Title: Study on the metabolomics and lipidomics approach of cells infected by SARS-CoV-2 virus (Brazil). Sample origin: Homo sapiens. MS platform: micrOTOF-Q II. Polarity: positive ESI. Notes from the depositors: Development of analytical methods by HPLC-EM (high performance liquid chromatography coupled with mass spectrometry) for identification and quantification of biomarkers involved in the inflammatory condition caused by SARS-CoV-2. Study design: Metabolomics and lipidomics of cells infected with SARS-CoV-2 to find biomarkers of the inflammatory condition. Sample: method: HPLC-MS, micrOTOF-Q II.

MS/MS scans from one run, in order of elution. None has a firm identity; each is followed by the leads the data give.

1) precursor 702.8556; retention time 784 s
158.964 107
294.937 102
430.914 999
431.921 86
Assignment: Likely salt cluster ion: C10H10O20Na11+.

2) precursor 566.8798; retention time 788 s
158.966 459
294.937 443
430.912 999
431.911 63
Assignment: Reads as inorganic or metal-containing ion.

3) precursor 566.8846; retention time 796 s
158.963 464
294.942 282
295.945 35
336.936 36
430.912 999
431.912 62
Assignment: Reads as inorganic or metal-containing ion.

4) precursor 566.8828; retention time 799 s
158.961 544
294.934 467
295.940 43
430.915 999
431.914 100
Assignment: Reads as inorganic or metal-containing ion.

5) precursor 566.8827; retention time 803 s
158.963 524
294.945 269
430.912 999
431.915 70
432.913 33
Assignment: Reads as inorganic or metal-containing ion.

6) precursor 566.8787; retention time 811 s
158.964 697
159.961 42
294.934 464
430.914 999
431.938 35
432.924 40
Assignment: Reads as inorganic or metal-containing ion.

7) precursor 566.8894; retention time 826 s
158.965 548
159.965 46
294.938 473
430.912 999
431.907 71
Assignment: Reads as inorganic or metal-containing ion.

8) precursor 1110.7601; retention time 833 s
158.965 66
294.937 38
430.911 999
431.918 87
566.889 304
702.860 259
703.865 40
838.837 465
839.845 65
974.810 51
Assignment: Likely salt cluster ion: C13H15N2O33Na15K+.

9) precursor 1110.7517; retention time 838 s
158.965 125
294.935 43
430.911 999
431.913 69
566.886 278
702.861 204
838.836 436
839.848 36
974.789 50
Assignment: Likely salt cluster ion: C13H15N2O33Na15K+.

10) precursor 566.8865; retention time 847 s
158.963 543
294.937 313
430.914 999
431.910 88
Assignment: Reads as inorganic or metal-containing ion.

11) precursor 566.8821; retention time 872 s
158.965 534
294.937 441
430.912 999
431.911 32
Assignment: Reads as inorganic or metal-containing ion.

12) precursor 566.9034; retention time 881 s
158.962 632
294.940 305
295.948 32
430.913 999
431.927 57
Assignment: Reads as inorganic or metal-containing ion.

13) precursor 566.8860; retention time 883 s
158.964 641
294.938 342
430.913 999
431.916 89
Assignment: Reads as inorganic or metal-containing ion.

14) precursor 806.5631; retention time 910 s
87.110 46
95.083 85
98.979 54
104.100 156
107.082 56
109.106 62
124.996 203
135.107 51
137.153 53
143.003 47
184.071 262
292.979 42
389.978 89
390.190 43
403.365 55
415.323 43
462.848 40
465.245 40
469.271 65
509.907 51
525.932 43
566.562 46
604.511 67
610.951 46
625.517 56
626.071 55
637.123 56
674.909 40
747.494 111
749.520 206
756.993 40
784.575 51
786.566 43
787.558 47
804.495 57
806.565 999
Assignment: C46H81NO8P+; most likely C46H80NO8P as [M+H]+. No structure assigned.

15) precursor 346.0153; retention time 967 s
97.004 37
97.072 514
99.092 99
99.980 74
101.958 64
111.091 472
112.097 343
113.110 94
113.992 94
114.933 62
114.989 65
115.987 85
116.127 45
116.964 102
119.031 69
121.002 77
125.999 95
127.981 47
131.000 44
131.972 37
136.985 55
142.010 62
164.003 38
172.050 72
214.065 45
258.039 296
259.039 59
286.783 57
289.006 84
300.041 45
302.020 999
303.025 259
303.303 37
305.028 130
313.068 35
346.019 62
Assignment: Fragments with one fitting formula: 111.091 C6H11N2+, 99.092 C5H11N2+.
